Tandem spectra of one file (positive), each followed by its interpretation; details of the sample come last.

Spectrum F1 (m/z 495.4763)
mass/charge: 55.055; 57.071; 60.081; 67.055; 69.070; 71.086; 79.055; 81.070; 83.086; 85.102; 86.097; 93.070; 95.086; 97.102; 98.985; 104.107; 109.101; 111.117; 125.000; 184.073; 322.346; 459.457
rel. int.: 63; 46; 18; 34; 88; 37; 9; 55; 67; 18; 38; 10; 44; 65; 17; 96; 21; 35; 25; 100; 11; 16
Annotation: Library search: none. No confident formula. Mass differences fit 2 H2O to 459.457. Small ions: 111.117 C8H15+, 109.101 C8H13+, 104.107 C5H14NO+, 97.102 C7H13+, 95.086 C7H11+, 93.070 C7H9+, 86.097 C5H12N+, 85.102 C6H13+, 83.086 C6H11+, 81.070 C6H9+, 79.055 C6H7+, 71.086 C5H11+, 69.070 C5H9+, 67.055 C5H7+, 60.081 C3H10N+, 57.071 C4H9+, 55.055 C4H7+. RT = 243 s

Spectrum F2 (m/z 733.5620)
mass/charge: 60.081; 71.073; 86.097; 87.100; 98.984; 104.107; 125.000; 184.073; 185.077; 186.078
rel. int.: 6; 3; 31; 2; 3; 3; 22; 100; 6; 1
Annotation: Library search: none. No confident formula. Small ions: 86.097 C5H12N+, 60.081 C3H10N+. RT = 245 s

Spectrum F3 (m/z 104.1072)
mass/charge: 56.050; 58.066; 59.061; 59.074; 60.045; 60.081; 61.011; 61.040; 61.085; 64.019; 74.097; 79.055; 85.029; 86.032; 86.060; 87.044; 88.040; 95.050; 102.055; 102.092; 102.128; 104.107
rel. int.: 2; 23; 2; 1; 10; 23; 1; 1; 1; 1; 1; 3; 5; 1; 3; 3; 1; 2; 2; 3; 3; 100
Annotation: Best ion formula, uncertain: C5H14NO+. Possibly formed in the source. RT = 238 s.
Assigned peaks: 56.050 C3H6N+ loss of C2H8O | 58.066 C3H8N+ loss of C2H6O | 60.045 C2H6NO+ loss of C3H8 | 60.081 C3H10N+ loss of C2H4O | 104.107 precursor

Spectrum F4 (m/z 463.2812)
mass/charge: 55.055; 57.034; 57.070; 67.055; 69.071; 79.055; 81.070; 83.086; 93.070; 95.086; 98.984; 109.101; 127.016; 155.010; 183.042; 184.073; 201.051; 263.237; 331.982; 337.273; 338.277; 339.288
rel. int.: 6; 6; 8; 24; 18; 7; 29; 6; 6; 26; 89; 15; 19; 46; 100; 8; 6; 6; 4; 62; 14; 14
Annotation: [M+H]+ of C23H43O7P; a weak lead is CCCCCC=CCC=CCCCCCCCC(=O)OCC(O)COP(=O)(O)OCC or something close to it. RT = 246 s.
Assigned peaks: 55.055 C4H7+ | 57.034 C3H5O+ | 57.070 C4H9+ | 67.055 C5H7+ | 69.071 C5H9+ | 79.055 C6H7+ | 81.070 C6H9+ | 83.086 C6H11+ | 93.070 C7H9+ | 95.086 C7H11+ | 98.984 H4O4P+ | 109.101 C8H13+ | 127.016 C2H8O4P+ | 155.010 C3H8O5P+ | 183.042 C5H12O5P+ | 263.237 C18H31O+ | 337.273 C21H37O3+
Possible structures for C23H43O7P [M+H]+ (probability): CCCCCC=CCC=CCCCCCCCC(=O)OCC(O)COP(=O)(O)OCC 0.60 | CCCCCC=CCC=CCCCCCCCC(=O)OC(CO)COP(=O)(O)OCC (in silico) 0.03 | none of these 0.37

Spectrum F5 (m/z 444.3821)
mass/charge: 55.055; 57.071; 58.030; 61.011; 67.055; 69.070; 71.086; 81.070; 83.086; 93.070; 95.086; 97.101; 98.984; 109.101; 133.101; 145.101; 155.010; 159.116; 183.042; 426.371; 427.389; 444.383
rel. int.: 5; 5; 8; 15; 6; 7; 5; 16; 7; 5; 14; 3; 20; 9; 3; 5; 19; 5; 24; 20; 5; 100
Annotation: Best ion formula, uncertain: C29H50NO2+. A better scan would help confirm this. RT = 234 s.
Assigned peaks: 55.055 C4H7+ | 57.071 C4H9+ | 58.030 C2H4NO+ | 67.055 C5H7+ | 69.070 C5H9+ | 71.086 C5H11+ | 81.070 C6H9+ | 83.086 C6H11+ | 93.070 C7H9+ | 95.086 C7H11+ | 97.101 C7H13+ | 109.101 C8H13+ | 133.101 C10H13+ | 145.101 C11H13+ | 159.116 C12H15+ | 444.383 precursor

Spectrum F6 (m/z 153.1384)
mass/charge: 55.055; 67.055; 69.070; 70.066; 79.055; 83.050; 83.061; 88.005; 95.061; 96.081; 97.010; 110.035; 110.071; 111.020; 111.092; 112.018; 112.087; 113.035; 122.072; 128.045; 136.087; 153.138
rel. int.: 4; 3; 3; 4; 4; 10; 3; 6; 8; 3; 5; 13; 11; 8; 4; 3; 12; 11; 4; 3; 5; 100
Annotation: Best ion formula, uncertain: C9H17N2+. A better scan would help confirm this. RT = 235 s

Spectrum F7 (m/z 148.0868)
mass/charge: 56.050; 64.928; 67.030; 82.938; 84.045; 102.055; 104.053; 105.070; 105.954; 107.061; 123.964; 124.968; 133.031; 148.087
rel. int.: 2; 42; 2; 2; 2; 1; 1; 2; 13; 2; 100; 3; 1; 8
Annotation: Best ion formula, uncertain: C8H10N3+. Possibly formed in the source. Much of the strong signal is not assigned to this ion. RT = 244 s

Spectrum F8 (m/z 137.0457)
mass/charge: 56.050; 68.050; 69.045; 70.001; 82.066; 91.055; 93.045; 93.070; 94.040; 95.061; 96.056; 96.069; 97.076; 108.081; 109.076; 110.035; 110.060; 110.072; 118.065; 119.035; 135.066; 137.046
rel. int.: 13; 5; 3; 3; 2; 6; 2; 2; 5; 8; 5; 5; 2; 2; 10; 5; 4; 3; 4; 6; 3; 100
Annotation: Likely formula C5H4N4O ([M+H]+, ion C5H5N4O+). RT = 249 s

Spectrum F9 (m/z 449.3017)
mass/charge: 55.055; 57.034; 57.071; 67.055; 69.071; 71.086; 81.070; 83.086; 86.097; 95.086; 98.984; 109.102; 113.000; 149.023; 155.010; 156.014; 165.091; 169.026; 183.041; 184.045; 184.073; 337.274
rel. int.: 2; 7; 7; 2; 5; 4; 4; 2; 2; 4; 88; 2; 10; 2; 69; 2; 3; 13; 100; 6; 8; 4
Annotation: Best ion formula, uncertain: C23H46O6P+. This ion alone may not settle the call. RT = 246 s.
Assigned peaks: 57.034 C3H5O+ | 57.071 C4H9+ | 69.071 C5H9+ | 81.070 C6H9+ | 95.086 C7H11+ | 98.984 H4O4P+ | 113.000 CH6O4P+ | 155.010 C3H8O5P+ | 169.026 C4H10O5P+ | 183.041 C5H12O5P+

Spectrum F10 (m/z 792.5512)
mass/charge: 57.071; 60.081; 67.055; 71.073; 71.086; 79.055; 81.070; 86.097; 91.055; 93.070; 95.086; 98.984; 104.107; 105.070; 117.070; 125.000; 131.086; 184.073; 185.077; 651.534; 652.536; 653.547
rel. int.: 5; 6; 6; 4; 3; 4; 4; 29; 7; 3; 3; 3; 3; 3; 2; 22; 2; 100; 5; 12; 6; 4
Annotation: Best ion formula, uncertain: C45H79NO8P+. Likely class: Glycerophospholipids. RT = 243 s.
Assigned peaks: 57.071 C4H9+ | 60.081 C3H10N+ | 67.055 C5H7+ | 81.070 C6H9+ | 86.097 C5H12N+ | 91.055 C7H7+ | 125.000 C2H6O4P+ | 184.073 C5H15NO4P+

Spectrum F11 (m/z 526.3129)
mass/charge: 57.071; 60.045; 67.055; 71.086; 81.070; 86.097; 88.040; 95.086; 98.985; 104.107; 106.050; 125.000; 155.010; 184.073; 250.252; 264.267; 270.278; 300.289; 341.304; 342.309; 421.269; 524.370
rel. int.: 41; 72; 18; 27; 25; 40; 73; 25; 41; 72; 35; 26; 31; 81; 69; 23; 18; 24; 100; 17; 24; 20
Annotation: Tentatively the lipid LPS 18:0 (C24H48NO9P, [M+H]+). RT = 243 s.
Assigned peaks: 57.071 C4H9+ | 60.045 C2H6NO+ | 67.055 C5H7+ | 71.086 C5H11+ | 81.070 C6H9+ | 86.097 C5H12N+ | 88.040 C3H6NO2+ | 95.086 C7H11+ | 98.985 H4O4P+ | 104.107 C5H14NO+ | 106.050 C3H8NO3+ | 125.000 C2H6O4P+ | 155.010 C3H8O5P+ | 184.073 C5H15NO4P+ | 250.252 C17H32N+ | 270.278 C17H36NO+ | 300.289 C18H38NO2+ | 341.304 C21H41O3+

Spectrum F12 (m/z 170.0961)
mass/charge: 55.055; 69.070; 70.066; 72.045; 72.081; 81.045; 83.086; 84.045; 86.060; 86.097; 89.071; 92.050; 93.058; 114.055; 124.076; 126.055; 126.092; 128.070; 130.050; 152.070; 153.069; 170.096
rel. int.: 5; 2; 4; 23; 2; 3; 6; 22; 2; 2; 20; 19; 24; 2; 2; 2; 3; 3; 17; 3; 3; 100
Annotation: The ion is C12H12N+. RT = 247 s

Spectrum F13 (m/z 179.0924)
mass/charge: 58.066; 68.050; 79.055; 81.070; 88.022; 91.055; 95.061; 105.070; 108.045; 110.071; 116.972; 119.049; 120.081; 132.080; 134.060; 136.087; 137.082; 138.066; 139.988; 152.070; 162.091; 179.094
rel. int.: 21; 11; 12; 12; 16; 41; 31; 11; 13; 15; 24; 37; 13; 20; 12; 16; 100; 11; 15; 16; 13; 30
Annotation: Best ion formula, uncertain: C8H11N4O+. RT = 232 s.
Assigned peaks: 58.066 C3H8N+ | 68.050 C4H6N+ | 79.055 C6H7+ | 81.070 C6H9+ loss of C2H2N4O | 95.061 C5H7N2+ loss of C3H4N2O | 108.045 C6H6NO+ loss of C2H5N3 | 110.071 C5H8N3+ loss of C3H3NO | 136.087 C7H10N3+ loss of HNCO | 137.082 C6H9N4+ loss of C2H2O | 138.066 C6H8N3O+ loss of C2H3N | 152.070 C6H8N4O+• | 162.091 C8H10N4+• | 179.094 precursor

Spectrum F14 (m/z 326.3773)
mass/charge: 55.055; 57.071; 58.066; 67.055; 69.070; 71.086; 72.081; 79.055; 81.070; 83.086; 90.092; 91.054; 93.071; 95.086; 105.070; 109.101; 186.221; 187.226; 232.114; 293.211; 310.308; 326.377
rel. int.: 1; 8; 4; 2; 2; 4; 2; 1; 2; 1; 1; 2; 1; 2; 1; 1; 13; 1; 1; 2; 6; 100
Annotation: Likely Didecyl-dimethylammonium, CCCCCCCCCC[N+](C)(C)CCCCCCCCCC or a close isomer (C22H48N, [M]+). Likely class: Organonitrogen compounds. RT = 246 s.
Assigned peaks: 55.055 C4H7+ | 57.071 C4H9+ | 58.066 C3H8N+ | 69.070 C5H9+ | 71.086 C5H11+ | 72.081 C4H10N+ | 83.086 C6H11+ | 186.221 C12H28N+ | 326.377 precursor
Possible structures for C22H48N [M]+ (probability): Didecyl-dimethylammonium, CCCCCCCCCC[N+](C)(C)CCCCCCCCCC 0.89 | none of these 0.11

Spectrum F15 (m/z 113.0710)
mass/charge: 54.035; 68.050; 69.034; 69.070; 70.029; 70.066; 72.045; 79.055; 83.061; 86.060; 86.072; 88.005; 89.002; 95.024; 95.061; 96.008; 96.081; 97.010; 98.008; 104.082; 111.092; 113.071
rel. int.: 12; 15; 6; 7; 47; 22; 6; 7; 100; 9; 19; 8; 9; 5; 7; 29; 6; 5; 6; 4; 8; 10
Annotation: Likely formula C5H8N2O ([M+H]+, ion C5H9N2O+). RT = 236 s.
Assigned peaks: 54.035 C3H4N+ loss of C2H5NO | 68.050 C4H6N+ loss of CH3NO | 69.034 C4H5O+ loss of CH4N2 | 70.029 C3H4NO+ loss of C2H5N | 70.066 C4H8N+ loss of HNCO | 72.045 C3H6NO+ loss of C2H3N | 83.061 C4H7N2+ loss of CH2O | 86.060 C4H8NO+ loss of HCN | 95.061 C5H7N2+ loss of H2O | 113.071 precursor

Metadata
Sample origin: Mus musculus
Mass spectrometer: Q Exactive Plus
Strain: C3H/HeJ
Treatment: infected, vehicle (water)
Method: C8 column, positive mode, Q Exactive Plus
Material: oesophagus
Time: 17 days after infection
Health: acute Chagas disease
Dataset: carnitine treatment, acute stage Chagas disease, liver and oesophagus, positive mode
